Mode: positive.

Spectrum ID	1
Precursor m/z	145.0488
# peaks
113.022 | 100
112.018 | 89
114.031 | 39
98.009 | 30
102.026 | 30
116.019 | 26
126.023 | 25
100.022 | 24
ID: Tentative composition C6H9O4+. Some main peaks are unassigned, so the spectrum may be mixed. It comes off at 6.8 min.

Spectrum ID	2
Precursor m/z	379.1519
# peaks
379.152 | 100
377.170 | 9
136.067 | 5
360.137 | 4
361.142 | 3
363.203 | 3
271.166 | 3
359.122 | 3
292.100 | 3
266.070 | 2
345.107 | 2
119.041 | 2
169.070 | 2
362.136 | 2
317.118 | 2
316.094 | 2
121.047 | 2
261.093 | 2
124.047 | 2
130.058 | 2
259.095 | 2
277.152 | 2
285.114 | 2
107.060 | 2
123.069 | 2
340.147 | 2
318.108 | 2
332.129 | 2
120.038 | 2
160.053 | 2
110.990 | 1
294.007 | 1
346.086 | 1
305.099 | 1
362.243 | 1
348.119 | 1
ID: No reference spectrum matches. No formula scored well. Mass differences fit H2O to 361.142. It comes off at 6.9 min.

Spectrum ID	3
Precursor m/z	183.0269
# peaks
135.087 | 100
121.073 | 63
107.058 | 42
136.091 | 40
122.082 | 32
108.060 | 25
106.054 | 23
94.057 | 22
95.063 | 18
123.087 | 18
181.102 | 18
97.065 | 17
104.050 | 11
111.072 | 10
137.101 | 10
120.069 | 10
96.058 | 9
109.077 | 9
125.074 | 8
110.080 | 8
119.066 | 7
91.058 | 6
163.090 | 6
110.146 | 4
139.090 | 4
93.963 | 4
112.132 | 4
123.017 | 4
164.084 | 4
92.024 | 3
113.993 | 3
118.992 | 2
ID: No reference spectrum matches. No formula scored well. It comes off at 6.9 min.

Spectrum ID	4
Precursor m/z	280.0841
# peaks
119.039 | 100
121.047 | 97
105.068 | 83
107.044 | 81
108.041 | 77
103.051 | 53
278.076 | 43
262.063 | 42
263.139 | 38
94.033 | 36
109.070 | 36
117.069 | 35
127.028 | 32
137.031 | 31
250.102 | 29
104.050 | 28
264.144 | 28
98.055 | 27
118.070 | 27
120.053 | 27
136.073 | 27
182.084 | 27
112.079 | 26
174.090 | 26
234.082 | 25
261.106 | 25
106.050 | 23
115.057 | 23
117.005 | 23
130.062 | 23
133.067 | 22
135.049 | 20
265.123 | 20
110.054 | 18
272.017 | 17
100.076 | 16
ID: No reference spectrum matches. No formula scored well. Fragments with one fitting formula: 106.050 C3H8NO3+, 104.050 C7H6N+. It comes off at 7.0 min.

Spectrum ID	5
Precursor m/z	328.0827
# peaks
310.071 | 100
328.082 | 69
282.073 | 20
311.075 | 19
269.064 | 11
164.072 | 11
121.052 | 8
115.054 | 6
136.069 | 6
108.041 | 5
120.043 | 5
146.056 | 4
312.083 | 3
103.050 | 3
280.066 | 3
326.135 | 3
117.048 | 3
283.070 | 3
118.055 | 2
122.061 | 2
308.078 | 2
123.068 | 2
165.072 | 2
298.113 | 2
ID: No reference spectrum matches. No formula scored well. Mass differences fit H2O to 310.071. Fragments with one fitting formula: 115.054 C9H7+. It comes off at 7.0 min.

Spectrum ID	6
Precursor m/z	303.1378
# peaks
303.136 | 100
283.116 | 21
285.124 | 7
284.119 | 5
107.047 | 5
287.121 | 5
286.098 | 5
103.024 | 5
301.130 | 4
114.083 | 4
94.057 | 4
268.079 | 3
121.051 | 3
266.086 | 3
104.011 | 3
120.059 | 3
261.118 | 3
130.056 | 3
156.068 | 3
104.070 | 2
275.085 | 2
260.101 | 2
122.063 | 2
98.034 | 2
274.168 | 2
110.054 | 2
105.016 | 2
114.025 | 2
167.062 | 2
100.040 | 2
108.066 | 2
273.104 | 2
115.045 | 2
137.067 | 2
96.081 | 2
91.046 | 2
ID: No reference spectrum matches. No formula scored well. Fragments with one fitting formula: 104.070 C4H10NO2+, 100.040 C4H6NO2+, 98.034 C3H4N3O+, 96.081 C6H10N+. It comes off at 7.1 min.

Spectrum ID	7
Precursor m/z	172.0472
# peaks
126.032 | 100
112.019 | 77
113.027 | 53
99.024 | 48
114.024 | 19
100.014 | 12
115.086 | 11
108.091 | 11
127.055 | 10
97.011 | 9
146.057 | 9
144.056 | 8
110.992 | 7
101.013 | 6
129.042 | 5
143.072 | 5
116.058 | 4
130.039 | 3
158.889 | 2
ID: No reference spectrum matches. No formula scored well. It comes off at 7.2 min.

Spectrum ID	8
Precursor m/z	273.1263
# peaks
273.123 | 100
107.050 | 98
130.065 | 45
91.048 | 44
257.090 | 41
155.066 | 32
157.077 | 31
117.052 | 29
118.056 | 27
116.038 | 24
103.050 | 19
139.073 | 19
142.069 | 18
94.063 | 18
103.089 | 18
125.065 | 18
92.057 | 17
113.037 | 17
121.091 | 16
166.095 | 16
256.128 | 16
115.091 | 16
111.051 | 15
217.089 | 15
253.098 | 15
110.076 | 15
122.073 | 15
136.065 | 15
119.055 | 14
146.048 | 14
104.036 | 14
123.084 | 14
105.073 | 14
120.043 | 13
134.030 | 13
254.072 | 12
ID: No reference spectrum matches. No formula scored well. Fragments with one fitting formula: 107.050 C7H7O+. It comes off at 7.2 min.

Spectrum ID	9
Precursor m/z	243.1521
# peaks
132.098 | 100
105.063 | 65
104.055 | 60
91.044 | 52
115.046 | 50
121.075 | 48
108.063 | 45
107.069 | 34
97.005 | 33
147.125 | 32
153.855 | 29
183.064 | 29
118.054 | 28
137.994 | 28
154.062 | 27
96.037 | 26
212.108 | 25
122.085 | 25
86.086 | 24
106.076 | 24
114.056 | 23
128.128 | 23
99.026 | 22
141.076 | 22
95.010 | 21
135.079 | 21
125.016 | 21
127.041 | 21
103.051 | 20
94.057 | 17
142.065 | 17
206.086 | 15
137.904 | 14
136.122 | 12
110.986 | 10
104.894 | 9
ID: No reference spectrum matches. No formula scored well. It comes off at 7.3 min.

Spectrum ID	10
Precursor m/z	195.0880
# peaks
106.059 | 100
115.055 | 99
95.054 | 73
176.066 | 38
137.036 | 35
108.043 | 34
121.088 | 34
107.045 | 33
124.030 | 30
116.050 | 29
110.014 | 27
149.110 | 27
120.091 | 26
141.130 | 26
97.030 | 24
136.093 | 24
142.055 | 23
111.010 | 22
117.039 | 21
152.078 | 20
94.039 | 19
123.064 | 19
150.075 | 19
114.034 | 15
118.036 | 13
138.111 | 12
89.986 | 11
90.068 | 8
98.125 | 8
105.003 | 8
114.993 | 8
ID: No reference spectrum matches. No formula scored well. Mass differences fit C2H2O3 to 121.088. It comes off at 7.3 min.

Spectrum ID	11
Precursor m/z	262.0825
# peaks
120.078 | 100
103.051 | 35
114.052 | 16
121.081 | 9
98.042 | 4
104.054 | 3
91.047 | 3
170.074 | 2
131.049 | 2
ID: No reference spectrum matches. Formula candidates: C12H12N3O4+ (score 0.32, explains 48%). It comes off at 7.4 min.

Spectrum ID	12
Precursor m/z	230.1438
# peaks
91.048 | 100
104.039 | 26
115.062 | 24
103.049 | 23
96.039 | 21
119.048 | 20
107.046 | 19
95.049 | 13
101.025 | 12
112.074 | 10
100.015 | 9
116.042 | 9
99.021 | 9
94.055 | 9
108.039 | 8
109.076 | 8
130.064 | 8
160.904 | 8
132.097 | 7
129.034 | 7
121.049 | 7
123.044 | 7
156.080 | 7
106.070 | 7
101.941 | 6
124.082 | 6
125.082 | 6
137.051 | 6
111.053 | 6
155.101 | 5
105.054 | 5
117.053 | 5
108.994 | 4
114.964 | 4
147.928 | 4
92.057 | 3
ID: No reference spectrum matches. No formula scored well. Fragments with one fitting formula: 109.076 C6H9N2+. It comes off at 7.5 min.

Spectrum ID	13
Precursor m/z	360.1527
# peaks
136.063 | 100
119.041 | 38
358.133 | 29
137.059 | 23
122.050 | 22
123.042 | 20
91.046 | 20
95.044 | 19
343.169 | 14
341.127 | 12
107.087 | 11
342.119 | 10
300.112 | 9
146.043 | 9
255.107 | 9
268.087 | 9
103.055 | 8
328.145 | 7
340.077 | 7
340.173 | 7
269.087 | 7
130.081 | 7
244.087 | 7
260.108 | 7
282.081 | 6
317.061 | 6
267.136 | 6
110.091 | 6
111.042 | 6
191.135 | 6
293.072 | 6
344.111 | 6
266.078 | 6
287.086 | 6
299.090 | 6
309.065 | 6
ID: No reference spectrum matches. No formula scored well. Fragments with one fitting formula: 107.087 C8H11+, 103.055 C8H7+. It comes off at 7.6 min.

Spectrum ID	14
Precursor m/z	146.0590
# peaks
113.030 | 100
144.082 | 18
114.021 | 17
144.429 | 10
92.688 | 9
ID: Tentative composition C9H8NO+. May be an in-source fragment. Some main peaks are unassigned, so the spectrum may be mixed. It comes off at 7.6 min.

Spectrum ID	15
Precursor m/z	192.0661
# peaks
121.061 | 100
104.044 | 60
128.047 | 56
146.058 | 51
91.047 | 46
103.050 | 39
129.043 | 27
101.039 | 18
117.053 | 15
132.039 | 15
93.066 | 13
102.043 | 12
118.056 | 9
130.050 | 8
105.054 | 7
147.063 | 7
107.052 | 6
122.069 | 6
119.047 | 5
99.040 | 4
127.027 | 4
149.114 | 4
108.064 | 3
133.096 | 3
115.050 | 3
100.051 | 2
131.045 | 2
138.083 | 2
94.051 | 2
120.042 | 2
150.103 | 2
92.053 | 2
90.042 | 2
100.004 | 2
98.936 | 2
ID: C10H10NO3+; most likely C10H9NO3 as [M+H]+. No structure assigned. Some main peaks are unassigned, so the spectrum may be mixed. It comes off at 7.6 min.

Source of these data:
Source: Niallia circulans
Instrument: micrOTOF-Q II
Study design: Marine bacterial isolates were grown in A1 liquid medium and extracted with ethyl acetate for molecular networking. The runs cover different isolates plus a medium control.
Preparation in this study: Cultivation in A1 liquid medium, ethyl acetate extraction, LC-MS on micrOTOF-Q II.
Medium: A1 liquid medium
Extract: ethyl acetate
Material: culture extract
Study: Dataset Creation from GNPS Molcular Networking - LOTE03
Tags: Marine, Bacteria
